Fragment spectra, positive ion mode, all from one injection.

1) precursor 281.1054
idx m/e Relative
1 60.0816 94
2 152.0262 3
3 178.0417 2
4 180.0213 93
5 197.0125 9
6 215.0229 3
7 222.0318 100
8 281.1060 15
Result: Likely formula C14H18ClN2O2 ([M]+, ion C14H18ClN2O2+). (p = 0.84). Retention time: 2.8 min.
Peak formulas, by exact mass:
281.1060 = C14H18ClN2O2+ precursor
222.0318 = C11H9ClNO2+ loss of C3H9N
197.0125 = C8H6ClN2O2+ loss of C6H12
180.0213 = C9H7ClNO+
60.0816 = C3H10N+
Possible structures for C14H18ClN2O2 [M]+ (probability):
7% C[N+](C)(C)C(Cc1c[nH]c2ccc(Cl)cc12)C(=O)O (in silico)
5% C[N+](C)(C)C(Cc1c[nH]c2c(Cl)cccc12)C(=O)O (in silico)
88% none of these

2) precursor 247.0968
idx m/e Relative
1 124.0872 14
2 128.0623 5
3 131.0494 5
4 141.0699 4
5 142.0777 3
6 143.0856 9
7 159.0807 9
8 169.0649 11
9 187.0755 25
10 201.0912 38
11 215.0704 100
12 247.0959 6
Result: Likely formula C14H14O4 ([M+H]+, ion C14H15O4+). (p = 0.73). Retention time: 3.3 min.
Peak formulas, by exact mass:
247.0959 = C14H15O4+ precursor
215.0704 = C13H11O3+ loss of CH4O
201.0912 = C13H13O2+ loss of CH2O2
187.0755 = C12H11O2+ loss of C2H4O2
169.0649 = C12H9O+ loss of C2H6O3
159.0807 = C11H11O+ loss of C3H4O3
143.0856 = C11H11+
141.0699 = C11H9+
131.0494 = C9H7O+

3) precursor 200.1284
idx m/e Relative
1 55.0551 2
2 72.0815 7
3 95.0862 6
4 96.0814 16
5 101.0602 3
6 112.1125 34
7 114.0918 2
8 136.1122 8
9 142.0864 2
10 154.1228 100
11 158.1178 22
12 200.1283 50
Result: Likely formula C10H17NO3 ([M+H]+, ion C10H18NO3+). Class: Carboxylic acids and derivatives. (p = 0.75). Retention time: 3.4 min.
Peak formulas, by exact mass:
200.1283 = C10H18NO3+ precursor
158.1178 = C8H16NO2+ loss of C2H2O
154.1228 = C9H16NO+ loss of CH2O2
136.1122 = C9H14N+ loss of CH2O2 + H2O
112.1125 = C7H14N+ loss of C3H4O3
96.0814 = C6H10N+
95.0862 = C7H11+
72.0815 = C4H10N+
Possible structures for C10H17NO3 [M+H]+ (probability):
45% 3-methyl-2-[[(Z)-4-oxopent-2-en-2-yl]amino]butanoic acid, CC(=O)C=C(C)NC(C(=O)O)C(C)C
55% none of these

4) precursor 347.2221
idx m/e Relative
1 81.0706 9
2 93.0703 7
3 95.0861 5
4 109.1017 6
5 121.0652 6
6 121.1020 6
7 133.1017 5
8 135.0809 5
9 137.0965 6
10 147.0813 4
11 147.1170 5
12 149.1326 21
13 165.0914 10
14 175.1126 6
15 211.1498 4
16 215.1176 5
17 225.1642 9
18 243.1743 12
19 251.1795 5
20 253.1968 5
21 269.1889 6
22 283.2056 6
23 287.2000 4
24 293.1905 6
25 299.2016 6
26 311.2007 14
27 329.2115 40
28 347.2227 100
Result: The ion is C21H31O4+. Class: Steroids and steroid derivatives. (p = 1.00). Retention time: 3.8 min.
Peak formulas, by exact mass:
347.2227 = C21H31O4+ precursor
299.2016 = C20H27O2+ loss of CH4O2
293.1905 = C21H25O+ loss of 3 H2O
253.1968 = C19H25+ loss of C2H6O4
225.1642 = C17H21+
211.1498 = C16H19+
175.1126 = C12H15O+
165.0914 = C10H13O2+
149.1326 = C11H17+
147.1170 = C11H15+
147.0813 = C10H11O+
137.0965 = C9H13O+
135.0809 = C9H11O+
133.1017 = C10H13+
121.1020 = C9H13+
121.0652 = C8H9O+
109.1017 = C8H13+
95.0861 = C7H11+
93.0703 = C7H9+
81.0706 = C6H9+
Possible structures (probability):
30% Tetrahydrocortisone, CC12CCC(O)CC1CCC1C2C(=O)CC2(C)C1CCC2(O)C(=O)CO as [M+H-H2O]+
17% CC12CCCC=C1CCC1C2C(=O)CC2(C)C1CCC2(O)C(=O)CO as [M+H]+
12% 21-hydroxy-5beta-pregnane-3,11,20-trione, CC12CC(=O)C3C(CCC4CC(=O)CCC43C)C1CCC2C(=O)CO as [M+H]+
6% CC12CC(=O)C3C(CCC4CC5OC5CC43C)C1CCC2C(=O)CO as [M+H]+
4% 17alpha-hydroxy-5alpha-pregnan-3,11,20-trione, CC(=O)C1(O)CCC2C3CCC4CC(=O)CCC4(C)C3C(=O)CC21C as [M+H]+
31% none of these

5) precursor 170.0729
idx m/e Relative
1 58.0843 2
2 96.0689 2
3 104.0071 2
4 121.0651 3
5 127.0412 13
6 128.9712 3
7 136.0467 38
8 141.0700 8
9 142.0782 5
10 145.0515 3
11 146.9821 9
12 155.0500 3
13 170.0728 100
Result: Mass differences fit CO to 142.0782. No formula scored well. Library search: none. Retention time: 4.0 min.

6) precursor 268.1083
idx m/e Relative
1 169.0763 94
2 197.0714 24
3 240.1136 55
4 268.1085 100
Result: Likely formula C15H13N3O2 ([M+H]+, ion C15H14N3O2+). (p = 0.75). Retention time: 4.6 min.
Peak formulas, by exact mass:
268.1085 = C15H14N3O2+ precursor
240.1136 = C14H14N3O+ loss of CO
197.0714 = C12H9N2O+ loss of C3H5NO
169.0763 = C11H9N2+ loss of C4H5NO2

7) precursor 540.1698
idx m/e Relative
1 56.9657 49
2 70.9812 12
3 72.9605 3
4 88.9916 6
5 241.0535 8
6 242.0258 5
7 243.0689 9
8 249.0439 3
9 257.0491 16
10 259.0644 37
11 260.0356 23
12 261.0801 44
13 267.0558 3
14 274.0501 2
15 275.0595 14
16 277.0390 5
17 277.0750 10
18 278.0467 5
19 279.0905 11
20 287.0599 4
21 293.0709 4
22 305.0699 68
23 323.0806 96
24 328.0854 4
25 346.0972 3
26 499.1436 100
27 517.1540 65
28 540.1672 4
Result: Ranked ion formulas (unconfirmed): C28H30NO8S+ 0.14. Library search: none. Retention time: 4.9 min.

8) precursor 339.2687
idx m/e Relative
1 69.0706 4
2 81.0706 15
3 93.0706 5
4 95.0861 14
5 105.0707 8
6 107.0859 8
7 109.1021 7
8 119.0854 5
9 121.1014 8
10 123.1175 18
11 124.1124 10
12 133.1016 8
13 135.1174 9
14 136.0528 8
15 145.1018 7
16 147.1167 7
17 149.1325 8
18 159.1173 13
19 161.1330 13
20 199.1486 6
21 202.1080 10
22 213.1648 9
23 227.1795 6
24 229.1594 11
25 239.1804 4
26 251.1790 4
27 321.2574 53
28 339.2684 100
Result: Tentative composition C24H35O+. (p = 0.54). Retention time: 5.1 min.
Peak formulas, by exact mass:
339.2684 = C24H35O+ precursor
239.1804 = C18H23+
229.1594 = C16H21O+
227.1795 = C17H23+
213.1648 = C16H21+
199.1486 = C15H19+
161.1330 = C12H17+
159.1173 = C12H15+
149.1325 = C11H17+
147.1167 = C11H15+
145.1018 = C11H13+
135.1174 = C10H15+
133.1016 = C10H13+
123.1175 = C9H15+
121.1014 = C9H13+
119.0854 = C9H11+
109.1021 = C8H13+
107.0859 = C8H11+
105.0707 = C8H9+
95.0861 = C7H11+
93.0706 = C7H9+
81.0706 = C6H9+
69.0706 = C5H9+

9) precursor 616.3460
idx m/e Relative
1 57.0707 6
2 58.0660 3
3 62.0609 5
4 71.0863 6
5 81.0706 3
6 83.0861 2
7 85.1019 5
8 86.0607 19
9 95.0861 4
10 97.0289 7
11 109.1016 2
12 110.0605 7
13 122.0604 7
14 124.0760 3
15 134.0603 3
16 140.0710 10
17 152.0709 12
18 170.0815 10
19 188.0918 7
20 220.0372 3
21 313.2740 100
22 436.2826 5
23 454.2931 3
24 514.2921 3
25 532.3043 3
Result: Likely formula C27H54NO12P ([M+H]+, ion C27H55NO12P+). Retention time: 5.9 min.

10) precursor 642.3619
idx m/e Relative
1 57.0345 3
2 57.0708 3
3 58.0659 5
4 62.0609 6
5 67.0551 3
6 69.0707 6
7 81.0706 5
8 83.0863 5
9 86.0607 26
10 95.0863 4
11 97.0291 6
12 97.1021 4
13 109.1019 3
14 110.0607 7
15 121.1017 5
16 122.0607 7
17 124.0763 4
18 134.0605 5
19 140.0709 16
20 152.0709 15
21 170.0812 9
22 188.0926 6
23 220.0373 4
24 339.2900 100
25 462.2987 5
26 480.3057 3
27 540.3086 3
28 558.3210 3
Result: Small ions: 152.0709 C8H10NO2+, 140.0709 C7H10NO2+, 122.0607 C7H8NO+, 110.0607 C6H8NO+, 97.0291 C5H5O2+, 86.0607 C4H8NO+. Ranked ion formulas (unconfirmed): C29H57NO12P+ 0.39; C34H53NNaO9+ 0.19. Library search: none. Retention time: 6.1 min.

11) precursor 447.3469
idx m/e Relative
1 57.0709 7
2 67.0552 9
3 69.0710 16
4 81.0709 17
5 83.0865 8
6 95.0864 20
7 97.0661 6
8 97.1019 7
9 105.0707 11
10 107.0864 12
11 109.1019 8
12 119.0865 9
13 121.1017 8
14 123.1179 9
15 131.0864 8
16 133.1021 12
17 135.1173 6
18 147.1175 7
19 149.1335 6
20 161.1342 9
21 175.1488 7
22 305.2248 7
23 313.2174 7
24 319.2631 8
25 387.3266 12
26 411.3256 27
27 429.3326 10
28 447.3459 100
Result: Mass differences fit C2H4O2 to 387.3266. Small ions: 149.1335 C11H17+, 147.1175 C11H15+, 135.1173 C10H15+, 133.1021 C10H13+, 131.0864 C10H11+, 121.1017 C9H13+, 119.0865 C9H11+, 109.1019 C8H13+, 107.0864 C8H11+, 105.0707 C8H9+, 97.1019 C7H13+. No formula scored well. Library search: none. Retention time: 8.3 min.

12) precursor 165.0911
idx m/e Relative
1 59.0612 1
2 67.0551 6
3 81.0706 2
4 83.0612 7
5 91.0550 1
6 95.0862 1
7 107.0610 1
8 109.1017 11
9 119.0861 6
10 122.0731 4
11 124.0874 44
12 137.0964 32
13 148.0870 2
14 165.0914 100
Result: The ion is C10H13O2+. (p = 1.00). Retention time: 8.9 min.
Peak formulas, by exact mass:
165.0914 = C10H13O2+ precursor
137.0964 = C9H13O+ loss of CO
119.0861 = C9H11+ loss of CH2O2
109.1017 = C8H13+ loss of C2O2
81.0706 = C6H9+ loss of C4H4O2
67.0551 = C5H7+ loss of C5H6O2
Possible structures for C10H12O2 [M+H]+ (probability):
30% Duroquinone, CC1=C(C)C(=O)C(C)=C(C)C1=O
70% none of these

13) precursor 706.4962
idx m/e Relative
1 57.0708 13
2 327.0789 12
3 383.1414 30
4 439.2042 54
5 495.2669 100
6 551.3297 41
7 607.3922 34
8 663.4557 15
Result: Ranked ion formulas (unconfirmed): C44H69NO4P+ 0.12. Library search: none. Retention time: 10.6 min.

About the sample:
Source: Homo sapiens
Acquired on: Q Exactive
Run details: extract: methanol-water (4:1); method: C18 reverse phase, positive mode, Q Exactive; clinical group: Alzheimer's disease or chronic illness; material: blood plasma
Study: Metabolomic analysis of Alzheimers Disease
Keywords: Alzheimer's, Plasma, CSF
